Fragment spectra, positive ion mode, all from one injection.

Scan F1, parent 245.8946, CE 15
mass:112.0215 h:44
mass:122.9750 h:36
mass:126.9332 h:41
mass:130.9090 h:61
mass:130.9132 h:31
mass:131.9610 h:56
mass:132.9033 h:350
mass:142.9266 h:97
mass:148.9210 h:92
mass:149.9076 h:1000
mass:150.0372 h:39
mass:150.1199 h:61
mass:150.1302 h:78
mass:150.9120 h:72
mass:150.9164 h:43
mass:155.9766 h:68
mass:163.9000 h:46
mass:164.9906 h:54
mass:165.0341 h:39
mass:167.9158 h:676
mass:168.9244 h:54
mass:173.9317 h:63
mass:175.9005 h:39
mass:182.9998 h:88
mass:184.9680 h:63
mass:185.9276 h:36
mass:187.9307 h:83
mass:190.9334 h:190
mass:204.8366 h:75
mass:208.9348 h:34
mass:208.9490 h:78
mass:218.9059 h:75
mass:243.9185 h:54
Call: Reads as inorganic or metal-containing ion. Eluted at 14.2 min.

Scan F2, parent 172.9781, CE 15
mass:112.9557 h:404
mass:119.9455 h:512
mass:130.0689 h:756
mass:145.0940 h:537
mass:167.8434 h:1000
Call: Reads as inorganic or metal-containing ion. This scan alone may not settle the call. The spectrum may be mixed. Eluted at 14.2 min.

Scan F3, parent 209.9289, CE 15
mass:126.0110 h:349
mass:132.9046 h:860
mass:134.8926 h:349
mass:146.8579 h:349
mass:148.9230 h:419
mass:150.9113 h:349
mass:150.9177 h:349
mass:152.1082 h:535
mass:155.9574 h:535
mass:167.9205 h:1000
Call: Reads as inorganic or metal-containing ion. This scan alone may not settle the call. The spectrum may be mixed. Eluted at 14.5 min.

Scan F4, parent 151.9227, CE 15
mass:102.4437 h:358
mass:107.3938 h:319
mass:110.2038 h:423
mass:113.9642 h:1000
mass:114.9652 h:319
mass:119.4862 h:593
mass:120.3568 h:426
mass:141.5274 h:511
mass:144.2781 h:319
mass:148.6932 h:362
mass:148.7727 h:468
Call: Reads as inorganic or metal-containing ion. This scan alone may not settle the call. Eluted at 14.6 min.

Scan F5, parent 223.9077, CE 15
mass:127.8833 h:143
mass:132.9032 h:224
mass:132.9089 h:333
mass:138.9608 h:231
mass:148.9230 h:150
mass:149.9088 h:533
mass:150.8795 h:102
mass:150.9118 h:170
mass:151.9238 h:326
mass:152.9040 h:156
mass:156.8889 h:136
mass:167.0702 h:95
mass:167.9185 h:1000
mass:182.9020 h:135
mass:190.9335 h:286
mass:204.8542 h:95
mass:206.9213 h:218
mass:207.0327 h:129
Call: Reads as inorganic or metal-containing ion. This scan alone may not settle the call. Eluted at 14.6 min.

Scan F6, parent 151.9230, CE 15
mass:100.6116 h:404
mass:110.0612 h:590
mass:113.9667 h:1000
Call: Reads as inorganic or metal-containing ion. This scan alone may not settle the call. Eluted at 14.9 min.

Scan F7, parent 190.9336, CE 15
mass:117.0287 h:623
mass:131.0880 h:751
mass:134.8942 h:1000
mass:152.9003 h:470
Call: Reads as inorganic or metal-containing ion. This scan alone may not settle the call. Eluted at 14.9 min.

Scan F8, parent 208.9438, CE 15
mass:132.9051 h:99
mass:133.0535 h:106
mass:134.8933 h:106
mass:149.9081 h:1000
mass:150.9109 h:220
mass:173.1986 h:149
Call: Reads as inorganic or metal-containing ion. This scan alone may not settle the call. Eluted at 14.9 min.

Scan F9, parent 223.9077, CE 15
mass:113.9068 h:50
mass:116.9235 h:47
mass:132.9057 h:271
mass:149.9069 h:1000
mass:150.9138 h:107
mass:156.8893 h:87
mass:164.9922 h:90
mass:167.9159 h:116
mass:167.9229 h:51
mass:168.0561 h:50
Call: Reads as inorganic or metal-containing ion. Eluted at 15.0 min.

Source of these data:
Mass spectrometer: Waters SYNAPT G2-S
